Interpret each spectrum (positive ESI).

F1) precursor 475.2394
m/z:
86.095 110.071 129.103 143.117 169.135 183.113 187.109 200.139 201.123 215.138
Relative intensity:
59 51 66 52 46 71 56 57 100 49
Ion formula probably C20H35N4O9+. This spectrum alone may not be enough to confirm it. Confidence 0.59. Eluted at 2.9 min.
Fragment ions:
- 86.095 = C5H12N+
- 110.071 = C5H8N3+
- 143.117 = C7H15N2O+
- 183.113 = C9H15N2O2+
- 187.109 = C8H15N2O3+
- 200.139 = C9H18N3O2+
- 201.123 = C9H17N2O3+
- 215.138 = C10H19N2O3+

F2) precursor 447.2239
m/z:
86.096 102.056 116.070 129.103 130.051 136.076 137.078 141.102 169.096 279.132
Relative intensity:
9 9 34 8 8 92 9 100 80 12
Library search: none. No confident formula. Fragments with one fitting formula: 129.103 C6H13N2O+, 116.070 C5H10NO2+, 102.056 C4H8NO2+, 86.096 C5H12N+. Eluted at 2.9 min.

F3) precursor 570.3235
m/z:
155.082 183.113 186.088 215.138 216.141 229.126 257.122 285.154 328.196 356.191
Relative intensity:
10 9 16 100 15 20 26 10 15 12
Ion C25H44N7O8+, likely [M+H]+ of C25H43N7O8; structure open. Confidence 0.71. Eluted at 2.9 min.
Fragment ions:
- 155.082 = C7H11N2O2+
- 183.113 = C9H15N2O2+
- 215.138 = C10H19N2O3+

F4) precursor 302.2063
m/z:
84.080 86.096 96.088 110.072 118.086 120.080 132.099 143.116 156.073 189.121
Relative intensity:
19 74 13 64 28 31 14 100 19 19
Ion C14H28N3O4+, likely [M+H]+ of C14H27N3O4; structure open. A better scan would help confirm this. Confidence 0.72. Eluted at 2.9 min.
Fragment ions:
- 84.080 = C5H10N+
- 86.096 = C5H12N+
- 110.072 = C5H8N3+
- 118.086 = C5H12NO2+
- 120.080 = C8H10N+
- 143.116 = C7H15N2O+
Structure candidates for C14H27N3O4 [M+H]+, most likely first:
- Leu-Ala-Val, CC(C)CC(N)C(=O)NC(C)C(=O)NC(C(=O)O)C(C)C 0.27
- Ile-Ala-Val, CCC(C)C(N)C(=O)NC(C)C(=O)NC(C(=O)O)C(C)C 0.08
- Ala-Ile-Val, CCC(C)C(NC(=O)C(C)N)C(=O)NC(C(=O)O)C(C)C 0.05
- none of these 0.60

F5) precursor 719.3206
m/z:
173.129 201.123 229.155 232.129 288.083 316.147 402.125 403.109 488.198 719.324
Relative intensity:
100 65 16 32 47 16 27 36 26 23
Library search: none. No confident formula. Eluted at 2.9 min.

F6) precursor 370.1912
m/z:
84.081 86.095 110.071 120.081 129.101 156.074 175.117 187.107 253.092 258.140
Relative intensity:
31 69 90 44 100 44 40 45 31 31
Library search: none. No confident formula. Fragments with one fitting formula: 120.081 C8H10N+, 86.095 C5H12N+, 84.081 C5H10N+. Eluted at 2.9 min.

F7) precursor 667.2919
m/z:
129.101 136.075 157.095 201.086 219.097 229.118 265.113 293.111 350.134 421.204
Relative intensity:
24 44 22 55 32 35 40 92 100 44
Ion C29H43N6O12+, likely [M+H]+ of C29H42N6O12; structure open. A better scan would help confirm this. Confidence 0.87. Eluted at 2.9 min.
Fragment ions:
- 136.075 = C8H10NO+
- 265.113 = C8H17N4O6+
- 293.111 = C14H17N2O5+
- 350.134 = C16H20N3O6+
Structure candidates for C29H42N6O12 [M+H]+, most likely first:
- CC(NC(=O)C(CCC(=O)O)NC(=O)C(NC(=O)CNC(=O)C(CCC(=O)O)NC(=O)C(N)Cc1ccc(O)cc1)C(C)C)C(=O)O (in silico) 0.15
- none of these 0.85

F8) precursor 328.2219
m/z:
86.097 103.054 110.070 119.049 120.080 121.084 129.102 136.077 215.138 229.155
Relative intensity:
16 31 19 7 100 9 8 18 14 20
Ion C16H30N3O4+, likely [M+H]+ of C16H29N3O4; structure open. A better scan would help confirm this. Confidence 0.75. Eluted at 2.9 min.
Fragment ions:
- 86.097 = C5H12N+
- 103.054 = C8H7+
- 110.070 = C5H8N3+
- 119.049 = C8H7O+
- 120.080 = C8H10N+
- 129.102 = C6H13N2O+
- 136.077 = C8H10NO+
- 215.138 = C10H19N2O3+
- 229.155 = C11H21N2O3+
Structure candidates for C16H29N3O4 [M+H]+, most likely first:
- Leu-Pro-Val, CC(C)CC(N)C(=O)N1CCCC1C(=O)NC(C(=O)O)C(C)C 0.20
- Ile-Pro-Val, CCC(C)C(N)C(=O)N1CCCC1C(=O)NC(C(=O)O)C(C)C 0.16
- none of these 0.64

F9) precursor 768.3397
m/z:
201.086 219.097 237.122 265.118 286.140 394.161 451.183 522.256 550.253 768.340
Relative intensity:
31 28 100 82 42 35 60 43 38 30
Ion C33H50N7O14+, likely [M+H]+ of C33H49N7O14; structure open. Confidence 0.80. Eluted at 3.0 min.
Fragment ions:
- 201.086 = C8H13N2O4+
- 237.122 = C12H17N2O3+
- 768.340 = C33H50N7O14+ (precursor)
Structure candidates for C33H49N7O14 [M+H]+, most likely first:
- CC(NC(=O)C(CCC(=O)O)NC(=O)C(NC(=O)CNC(=O)C(CCC(=O)O)NC(=O)C(Cc1ccc(O)cc1)NC(=O)C(N)C(C)O)C(C)C)C(=O)O (in silico) 0.19
- none of these 0.81

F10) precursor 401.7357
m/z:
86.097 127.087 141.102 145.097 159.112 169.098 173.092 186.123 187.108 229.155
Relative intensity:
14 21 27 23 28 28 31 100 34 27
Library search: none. No confident formula. Fragments with one fitting formula: 127.087 C6H11N2O+, 86.097 C5H12N+. Eluted at 3.0 min.

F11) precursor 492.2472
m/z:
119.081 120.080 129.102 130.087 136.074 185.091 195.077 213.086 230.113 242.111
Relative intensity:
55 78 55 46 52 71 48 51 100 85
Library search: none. No confident formula. Fragments with one fitting formula: 130.087 C6H12NO2+. Eluted at 3.0 min.

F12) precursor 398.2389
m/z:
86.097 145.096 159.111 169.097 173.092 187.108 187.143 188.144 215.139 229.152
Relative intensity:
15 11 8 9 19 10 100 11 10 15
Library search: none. No confident formula. Fragments with one fitting formula: 145.096 C6H13N2O2+, 86.097 C5H12N+. Eluted at 3.0 min.

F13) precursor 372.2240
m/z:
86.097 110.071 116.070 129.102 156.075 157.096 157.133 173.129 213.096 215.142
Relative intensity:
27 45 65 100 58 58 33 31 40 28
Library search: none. No confident formula. Fragments with one fitting formula: 116.070 C5H10NO2+, 86.097 C5H12N+. Eluted at 3.0 min.

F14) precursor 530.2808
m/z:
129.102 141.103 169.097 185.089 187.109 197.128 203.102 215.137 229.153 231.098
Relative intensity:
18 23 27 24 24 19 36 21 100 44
Ion C23H40N5O9+, likely [M+H]+ of C23H39N5O9; structure open. A better scan would help confirm this. Confidence 0.88. Eluted at 3.0 min.
Fragment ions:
- 129.102 = C6H13N2O+
- 141.103 = C7H13N2O+
- 169.097 = C8H13N2O2+
- 197.128 = C10H17N2O2+
- 203.102 = C8H15N2O4+
- 229.153 = C11H21N2O3+
- 231.098 = C9H15N2O5+

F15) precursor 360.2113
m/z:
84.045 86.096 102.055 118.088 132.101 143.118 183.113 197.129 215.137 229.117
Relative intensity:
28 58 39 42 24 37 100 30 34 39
Ion C16H30N3O6+, likely [M+H]+ of C16H29N3O6; structure open. Confidence 0.85. Eluted at 3.0 min.
Fragment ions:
- 84.045 = C4H6NO+
- 86.096 = C5H12N+
- 102.055 = C4H8NO2+
- 132.101 = C6H14NO2+
- 143.118 = C7H15N2O+
- 183.113 = C9H15N2O2+
- 197.129 = C10H17N2O2+
- 215.137 = C10H19N2O3+
- 229.117 = C10H17N2O4+

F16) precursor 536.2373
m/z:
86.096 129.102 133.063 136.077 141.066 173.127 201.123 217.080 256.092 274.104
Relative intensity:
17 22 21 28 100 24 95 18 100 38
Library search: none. No confident formula. Fragments with one fitting formula: 86.096 C5H12N+. Eluted at 3.1 min.

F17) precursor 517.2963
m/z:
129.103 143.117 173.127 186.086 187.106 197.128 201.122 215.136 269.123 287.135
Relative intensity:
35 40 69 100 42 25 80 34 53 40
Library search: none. No confident formula. Fragments with one fitting formula: 129.103 C6H13N2O+. Eluted at 3.1 min.

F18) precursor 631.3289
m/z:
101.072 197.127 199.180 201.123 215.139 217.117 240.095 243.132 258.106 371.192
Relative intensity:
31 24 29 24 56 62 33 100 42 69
Ion C27H47N6O11+, likely [M+H]+ of C27H46N6O11; structure open. Confidence 0.78. Eluted at 3.1 min.
Fragment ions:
- 101.072 = C4H9N2O+
- 199.180 = C11H23N2O+
- 201.123 = C9H17N2O3+
- 215.139 = C10H19N2O3+
- 243.132 = C11H19N2O4+

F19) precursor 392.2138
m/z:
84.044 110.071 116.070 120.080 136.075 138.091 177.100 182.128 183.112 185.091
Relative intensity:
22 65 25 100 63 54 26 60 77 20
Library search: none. No confident formula. Fragments with one fitting formula: 116.070 C5H10NO2+, 84.044 C4H6NO+. Eluted at 3.1 min.

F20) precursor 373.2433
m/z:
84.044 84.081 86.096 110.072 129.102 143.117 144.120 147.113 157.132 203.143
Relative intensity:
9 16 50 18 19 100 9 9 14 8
Ion C17H33N4O5+, likely [M+H]+ of C17H32N4O5; structure open. A better scan would help confirm this. Confidence 0.90. Eluted at 3.2 min.
Fragment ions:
- 84.044 = C4H6NO+
- 84.081 = C5H10N+
- 86.096 = C5H12N+
- 129.102 = C6H13N2O+
- 143.117 = C7H15N2O+
- 147.113 = C6H15N2O2+
- 157.132 = C8H17N2O+
- 203.143 = C14H19O+

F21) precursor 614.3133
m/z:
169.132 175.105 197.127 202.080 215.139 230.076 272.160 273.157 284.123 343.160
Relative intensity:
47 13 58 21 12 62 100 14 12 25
Ion C26H44N7O10+, likely [M+H]+ of C26H43N7O10; structure open. Confidence 0.86. Eluted at 3.2 min.
Fragment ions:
- 169.132 = C9H17N2O+
- 197.127 = C10H17N2O2+
- 215.139 = C10H19N2O3+

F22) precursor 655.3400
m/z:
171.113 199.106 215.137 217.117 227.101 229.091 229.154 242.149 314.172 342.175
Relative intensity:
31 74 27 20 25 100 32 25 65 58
Ion formula probably C28H47N8O10+. Another ion of the same compound would help confirm this. Confidence 0.82. Eluted at 3.2 min.
Fragment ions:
- 171.113 = C8H15N2O2+
- 229.154 = C11H21N2O3+
- 242.149 = C11H20N3O3+

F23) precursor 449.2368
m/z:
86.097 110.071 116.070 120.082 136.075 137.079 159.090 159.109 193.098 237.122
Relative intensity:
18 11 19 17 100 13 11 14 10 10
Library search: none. No confident formula. Fragments with one fitting formula: 116.070 C5H10NO2+, 86.097 C5H12N+. Eluted at 3.2 min.

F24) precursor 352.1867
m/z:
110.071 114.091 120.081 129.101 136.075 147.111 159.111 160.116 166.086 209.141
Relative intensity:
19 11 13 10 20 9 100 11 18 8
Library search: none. Candidate ion formulas, none certain: C17H26N3O5+ 0.22. Fragments with one fitting formula: 147.111 C6H15N2O2+, 120.081 C8H10N+. Eluted at 3.2 min.

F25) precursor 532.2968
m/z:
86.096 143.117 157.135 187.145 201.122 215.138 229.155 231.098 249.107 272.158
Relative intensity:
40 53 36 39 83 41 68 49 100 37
Ion C23H42N5O9+, likely [M+H]+ of C23H41N5O9; structure open. Likely class: Carboxylic acids and derivatives. A better scan would help confirm this. Confidence 0.86. Eluted at 3.2 min.
Fragment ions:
- 86.096 = C5H12N+
- 143.117 = C7H15N2O+
- 201.122 = C9H17N2O3+
- 215.138 = C10H19N2O3+
- 229.155 = C11H21N2O3+
- 231.098 = C9H15N2O5+
- 249.107 = C9H17N2O6+
- 272.158 = C12H22N3O4+

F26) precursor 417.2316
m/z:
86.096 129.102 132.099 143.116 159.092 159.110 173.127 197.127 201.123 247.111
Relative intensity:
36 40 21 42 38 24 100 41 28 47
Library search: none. No confident formula. Fragments with one fitting formula: 86.096 C5H12N+. Eluted at 3.2 min.

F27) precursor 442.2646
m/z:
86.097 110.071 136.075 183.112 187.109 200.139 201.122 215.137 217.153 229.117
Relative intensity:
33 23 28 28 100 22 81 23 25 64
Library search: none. No confident formula. Fragments with one fitting formula: 86.097 C5H12N+. Eluted at 3.2 min.

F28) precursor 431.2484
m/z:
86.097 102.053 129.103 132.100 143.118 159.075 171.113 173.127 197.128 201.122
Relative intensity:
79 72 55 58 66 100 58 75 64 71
Ion C19H35N4O7+, likely [M+H]+ of C19H34N4O7; structure open. A better scan would help confirm this. Confidence 0.72. Eluted at 3.3 min.
Fragment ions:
- 86.097 = C5H12N+
- 129.103 = C6H13N2O+
- 143.118 = C7H15N2O+
- 159.075 = C6H11N2O3+
- 171.113 = C8H15N2O2+
- 173.127 = C8H17N2O2+
- 197.128 = C10H17N2O2+
- 201.122 = C9H17N2O3+

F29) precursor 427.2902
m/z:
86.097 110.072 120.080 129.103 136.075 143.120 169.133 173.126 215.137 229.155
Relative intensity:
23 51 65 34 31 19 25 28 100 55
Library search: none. No confident formula. Fragments with one fitting formula: 129.103 C6H13N2O+, 86.097 C5H12N+. Eluted at 3.3 min.

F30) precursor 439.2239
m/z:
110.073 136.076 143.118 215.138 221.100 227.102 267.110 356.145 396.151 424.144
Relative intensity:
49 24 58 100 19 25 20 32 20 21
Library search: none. No confident formula. Fragments with one fitting formula: 143.118 C7H15N2O+. Eluted at 3.3 min.

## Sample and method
Organism or sample type: Mus musculus
Instrument: maXis
Health: healthy
Extract: methanol-water (7:3)
Treatment: vehicle gavage
Background: antibiotic treated (ampicillin, vancomycin, neomycin, metronidazole)
Material: duodenum
Method: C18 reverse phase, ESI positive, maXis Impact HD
Data set: Antibiotic Mice All Tissue
Keywords: Antibiotics, Bile Acids, Mice tissue
